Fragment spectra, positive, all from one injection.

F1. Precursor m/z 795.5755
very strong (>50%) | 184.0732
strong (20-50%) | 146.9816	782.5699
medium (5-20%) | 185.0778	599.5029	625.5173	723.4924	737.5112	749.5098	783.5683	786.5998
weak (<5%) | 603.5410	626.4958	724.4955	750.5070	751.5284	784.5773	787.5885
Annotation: Best ion formula, uncertain: C45H81NO8P+. Observed at 7.9 min.

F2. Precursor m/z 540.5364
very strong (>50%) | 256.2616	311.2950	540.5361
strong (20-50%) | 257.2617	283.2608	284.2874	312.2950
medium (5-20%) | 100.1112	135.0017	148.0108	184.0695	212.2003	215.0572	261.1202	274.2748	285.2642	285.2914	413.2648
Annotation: Best ion formula, uncertain: C34H70NO3+. This scan alone may not settle the call. Observed at 8.0 min.
Peak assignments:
- 540.5361 = C34H70NO3+ (precursor)
- 311.2950 = C20H39O2+
- 283.2608 = C18H35O2+
- 274.2748 = C16H36NO2+
- 256.2616 = C16H34NO+
- 212.2003 = C13H26NO+
- 100.1112 = C6H14N+

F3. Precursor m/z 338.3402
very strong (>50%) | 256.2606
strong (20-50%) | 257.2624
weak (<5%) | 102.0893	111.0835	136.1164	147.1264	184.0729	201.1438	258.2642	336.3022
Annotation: Ion formula C22H44NO+; adduct and structure open. This scan alone may not settle the call. Some main peaks are unassigned, so the spectrum may be mixed. Observed at 8.1 min.

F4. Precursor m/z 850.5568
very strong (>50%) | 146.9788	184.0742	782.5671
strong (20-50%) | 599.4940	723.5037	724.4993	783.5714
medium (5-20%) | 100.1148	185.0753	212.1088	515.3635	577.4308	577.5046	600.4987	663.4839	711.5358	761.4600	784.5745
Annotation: Best ion formula, uncertain: C45H82NNaO10P+. Another ion of the same compound would help confirm this. Observed at 8.3 min.
Peak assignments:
- 783.5714 = C44H82NO8P+•

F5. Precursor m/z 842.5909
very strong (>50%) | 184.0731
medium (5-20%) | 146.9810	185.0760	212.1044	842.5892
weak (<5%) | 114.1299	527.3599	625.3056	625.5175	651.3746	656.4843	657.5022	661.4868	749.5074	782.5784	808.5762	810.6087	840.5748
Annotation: Ion C46H85NO10P+, likely [M+H]+ of C46H84NO10P; structure open. Likely class: Glycerophospholipids. Observed at 8.5 min.
Peak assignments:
- 842.5892 = C46H85NO10P+ (precursor)
- 212.1044 = C7H19NO4P+

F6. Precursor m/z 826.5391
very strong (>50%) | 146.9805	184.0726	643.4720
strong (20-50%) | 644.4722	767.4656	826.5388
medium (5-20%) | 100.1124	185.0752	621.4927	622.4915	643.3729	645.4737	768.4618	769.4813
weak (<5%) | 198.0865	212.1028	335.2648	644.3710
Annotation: Best ion formula, uncertain: C46H78NNaO8P+. Another ion of the same compound would help confirm this. Observed at 8.6 min.
Peak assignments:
- 826.5388 = C46H78NNaO8P+ (precursor)
- 769.4813 = C43H71NaO8P+ (loss of C3H7N)
- 767.4656 = C43H69NaO8P+ (loss of C3H9N)
- 100.1124 = C6H14N+

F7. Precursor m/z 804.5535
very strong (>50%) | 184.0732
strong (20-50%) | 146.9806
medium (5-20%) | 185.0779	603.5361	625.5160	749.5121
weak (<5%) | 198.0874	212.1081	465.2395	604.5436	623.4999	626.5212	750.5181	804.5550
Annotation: Likely the lipid PC 38:7 (C46H78NO8P, [M+H]+). Observed at 8.6 min.
Peak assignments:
- 804.5550 = C46H79NO8P+ (precursor)
- 749.5121 = C43H74O8P+ (loss of C3H5N)

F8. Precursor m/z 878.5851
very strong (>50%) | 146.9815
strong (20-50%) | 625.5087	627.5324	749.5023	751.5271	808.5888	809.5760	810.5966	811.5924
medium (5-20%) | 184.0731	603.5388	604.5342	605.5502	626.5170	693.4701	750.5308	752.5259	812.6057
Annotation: Best ion formula, uncertain: C47H86NNaO10P+. Another ion of the same compound would help confirm this. Observed at 8.7 min.

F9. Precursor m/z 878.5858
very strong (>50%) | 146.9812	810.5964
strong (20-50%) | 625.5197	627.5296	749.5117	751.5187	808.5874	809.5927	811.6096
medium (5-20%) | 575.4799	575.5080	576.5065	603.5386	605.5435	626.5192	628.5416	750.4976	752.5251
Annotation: Best ion formula, uncertain: C47H86NNaO10P+. Another ion of the same compound would help confirm this. Observed at 8.8 min.
Peak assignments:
- 750.4976 = C40H74NNaO8P+ (loss of C7H12O2)
- 626.5192 = C35H74NNaO4P+

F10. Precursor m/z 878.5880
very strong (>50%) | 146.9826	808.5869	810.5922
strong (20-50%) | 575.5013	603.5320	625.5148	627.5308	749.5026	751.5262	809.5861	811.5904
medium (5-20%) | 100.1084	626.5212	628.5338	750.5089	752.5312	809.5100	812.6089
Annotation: Best ion formula, uncertain: C47H86NNaO10P+. Another ion of the same compound would help confirm this. Observed at 8.9 min.
Peak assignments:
- 809.5100 = C42H77NNaO10P+•

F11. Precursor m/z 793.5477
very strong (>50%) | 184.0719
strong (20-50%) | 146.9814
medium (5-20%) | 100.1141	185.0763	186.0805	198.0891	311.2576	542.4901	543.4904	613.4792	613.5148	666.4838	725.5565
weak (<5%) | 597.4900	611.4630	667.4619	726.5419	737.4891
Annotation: Best ion formula, uncertain: C44H78N2O8P+. Observed at 8.9 min.
Peak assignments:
- 737.4891 = C40H70N2O8P+ (loss of C4H8)
- 666.4838 = C38H69NO6P+ (loss of C6H9NO2)
- 542.4901 = C36H64NO2+
- 311.2576 = C19H35O3+
- 198.0891 = C6H17NO4P+

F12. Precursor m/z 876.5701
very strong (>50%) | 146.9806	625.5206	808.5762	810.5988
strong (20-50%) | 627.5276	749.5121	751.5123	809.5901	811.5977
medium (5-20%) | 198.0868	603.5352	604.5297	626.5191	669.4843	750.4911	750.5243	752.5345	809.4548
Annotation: Best ion formula, uncertain: C47H84NNaO10P+. Another ion of the same compound would help confirm this. Observed at 9.1 min.
Peak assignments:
- 809.5901 = C46H84NO8P+•
- 626.5191 = C35H74NNaO4P+

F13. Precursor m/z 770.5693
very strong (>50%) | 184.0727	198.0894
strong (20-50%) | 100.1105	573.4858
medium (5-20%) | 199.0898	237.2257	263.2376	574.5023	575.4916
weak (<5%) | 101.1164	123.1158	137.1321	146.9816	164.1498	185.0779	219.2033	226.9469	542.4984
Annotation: Best ion formula, uncertain: C43H81NO8P+. Observed at 9.1 min.
Peak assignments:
- 573.4858 = C37H65O4+ (loss of C6H16NO4P)
- 263.2376 = C18H31O+
- 123.1158 = C9H15+

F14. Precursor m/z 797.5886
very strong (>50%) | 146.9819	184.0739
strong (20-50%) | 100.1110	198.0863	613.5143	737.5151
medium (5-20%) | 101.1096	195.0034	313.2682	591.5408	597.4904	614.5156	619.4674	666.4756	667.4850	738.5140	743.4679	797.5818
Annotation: Best ion formula, uncertain: C45H83NO8P+. Observed at 9.1 min.

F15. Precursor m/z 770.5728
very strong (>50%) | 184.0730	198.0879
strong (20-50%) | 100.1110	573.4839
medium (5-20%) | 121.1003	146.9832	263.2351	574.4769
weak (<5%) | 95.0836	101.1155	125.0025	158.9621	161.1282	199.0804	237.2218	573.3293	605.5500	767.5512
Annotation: Best ion formula, uncertain: C43H81NO8P+. Observed at 9.2 min.
Peak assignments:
- 573.4839 = C37H65O4+ (loss of C6H16NO4P)
- 263.2351 = C18H31O+
- 198.0879 = C6H17NO4P+
- 121.1003 = C9H13+
- 100.1110 = C6H14N+

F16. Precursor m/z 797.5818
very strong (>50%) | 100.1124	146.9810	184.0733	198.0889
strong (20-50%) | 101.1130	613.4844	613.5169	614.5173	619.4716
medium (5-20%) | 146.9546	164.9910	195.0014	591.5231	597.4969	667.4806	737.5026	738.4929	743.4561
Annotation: Best ion formula, uncertain: C44H82N2O8P+. This scan alone may not settle the call. Observed at 9.2 min.
Peak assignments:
- 737.5026 = C41H72NO8P+•
- 198.0889 = C6H17NO4P+
- 100.1124 = C6H14N+

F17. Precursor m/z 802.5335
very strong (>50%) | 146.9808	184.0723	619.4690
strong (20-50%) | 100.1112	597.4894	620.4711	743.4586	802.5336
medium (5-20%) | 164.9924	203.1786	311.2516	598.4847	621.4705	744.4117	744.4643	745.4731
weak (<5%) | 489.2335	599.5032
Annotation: Ion C44H78NNaO8P+, likely [M+Na]+ of C44H78NO8P; structure open. Observed at 9.2 min.
Peak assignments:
- 802.5336 = C44H78NNaO8P+ (precursor)
- 745.4731 = C41H71NaO8P+ (loss of C3H7N)
- 743.4586 = C41H69NaO8P+ (loss of C3H9N)
- 598.4847 = C38H64NO4+
- 489.2335 = C25H39NaO6P+
- 203.1786 = C15H23+
- 164.9924 = C2H7NaO5P+
- 100.1112 = C6H14N+

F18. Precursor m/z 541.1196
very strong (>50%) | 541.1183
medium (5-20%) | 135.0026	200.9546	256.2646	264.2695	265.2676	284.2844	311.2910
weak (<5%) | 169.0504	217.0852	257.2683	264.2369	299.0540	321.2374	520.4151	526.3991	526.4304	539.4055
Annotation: Likely siloxane background ion. This scan alone may not settle the call. Observed at 9.3 min.

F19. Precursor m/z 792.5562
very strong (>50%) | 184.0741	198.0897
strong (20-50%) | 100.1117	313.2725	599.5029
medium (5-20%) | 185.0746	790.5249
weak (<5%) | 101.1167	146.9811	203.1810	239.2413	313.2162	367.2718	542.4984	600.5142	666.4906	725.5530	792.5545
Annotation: Best ion formula, uncertain: C45H79NO8P+. Observed at 9.6 min.
Peak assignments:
- 792.5545 = C45H79NO8P+ (precursor)
- 599.5029 = C39H67O4+ (loss of C6H12NO4P)
- 313.2725 = C19H37O3+
- 100.1117 = C6H14N+

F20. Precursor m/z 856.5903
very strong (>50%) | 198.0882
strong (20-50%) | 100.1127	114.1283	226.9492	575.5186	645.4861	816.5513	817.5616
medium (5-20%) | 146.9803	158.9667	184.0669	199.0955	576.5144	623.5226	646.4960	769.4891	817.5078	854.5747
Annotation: A weak lead: PC 42:8;O, C50H84NO9P, [M+H-H2O]+. This scan alone may not settle the call. Observed at 9.9 min.
Peak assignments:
- 817.5616 = C47H80NO8P+•
- 816.5513 = C47H79NO8P+ (loss of C3H4)
- 646.4960 = C39H69NO4P+
- 199.0955 = C10H15O4+
- 198.0882 = C6H17NO4P+
- 114.1283 = C7H16N+
- 100.1127 = C6H14N+

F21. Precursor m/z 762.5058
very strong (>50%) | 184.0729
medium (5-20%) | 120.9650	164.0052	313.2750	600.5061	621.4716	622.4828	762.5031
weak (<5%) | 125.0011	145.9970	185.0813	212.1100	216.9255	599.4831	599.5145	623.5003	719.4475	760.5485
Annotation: Best ion formula, uncertain: C43H73NO8P+. Observed at 10.0 min.

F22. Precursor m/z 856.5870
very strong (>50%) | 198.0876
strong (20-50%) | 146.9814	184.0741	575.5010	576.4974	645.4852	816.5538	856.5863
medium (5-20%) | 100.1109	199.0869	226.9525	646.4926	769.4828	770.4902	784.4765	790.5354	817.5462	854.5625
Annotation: A weak lead: PC 40:6, C48H84NO8P, [M+Na]+. Another ion of the same compound would help confirm this. Observed at 10.0 min.
Peak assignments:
- 856.5863 = C48H84NNaO8P+ (precursor)
- 100.1109 = C6H14N+

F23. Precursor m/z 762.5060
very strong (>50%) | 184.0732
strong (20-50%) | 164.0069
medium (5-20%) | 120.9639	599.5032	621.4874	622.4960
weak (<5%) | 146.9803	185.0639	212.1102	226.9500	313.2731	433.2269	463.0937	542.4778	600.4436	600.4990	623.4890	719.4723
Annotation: Best ion formula, uncertain: C41H74NNaO8P+. Observed at 10.0 min.
Peak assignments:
- 313.2731 = C19H37O3+
- 164.0069 = C2H8NNaO4P+

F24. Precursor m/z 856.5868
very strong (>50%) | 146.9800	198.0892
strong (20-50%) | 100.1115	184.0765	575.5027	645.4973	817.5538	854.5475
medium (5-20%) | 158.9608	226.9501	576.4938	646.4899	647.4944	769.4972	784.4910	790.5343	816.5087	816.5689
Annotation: Best ion formula, uncertain: C48H84NNaO8P+. Another ion of the same compound would help confirm this. Observed at 10.1 min.
Peak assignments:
- 816.5689 = C48H81O8P+•
- 784.4910 = C43H72NNaO8P+ (loss of C5H12)
- 769.4972 = C43H73NNaO7P+•
- 100.1115 = C6H14N+

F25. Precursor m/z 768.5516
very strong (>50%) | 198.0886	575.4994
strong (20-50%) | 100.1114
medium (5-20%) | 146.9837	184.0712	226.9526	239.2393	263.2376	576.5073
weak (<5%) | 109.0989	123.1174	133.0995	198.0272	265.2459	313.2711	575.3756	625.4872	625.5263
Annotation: Best ion formula, uncertain: C43H79NO8P+. Observed at 10.2 min.
Peak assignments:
- 576.5073 = C33H71NO4P+ (loss of C10H8O4)
- 575.4994 = C37H67O4+ (loss of C6H12NO4P)
- 263.2376 = C18H31O+
- 198.0886 = C6H17NO4P+
- 100.1114 = C6H14N+

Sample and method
Source given for the study: animalia
MS platform: maXis
Preparation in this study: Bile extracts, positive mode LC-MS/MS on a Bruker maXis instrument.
Method: positive mode LC-MS/MS, maXis
Material: bile
Study: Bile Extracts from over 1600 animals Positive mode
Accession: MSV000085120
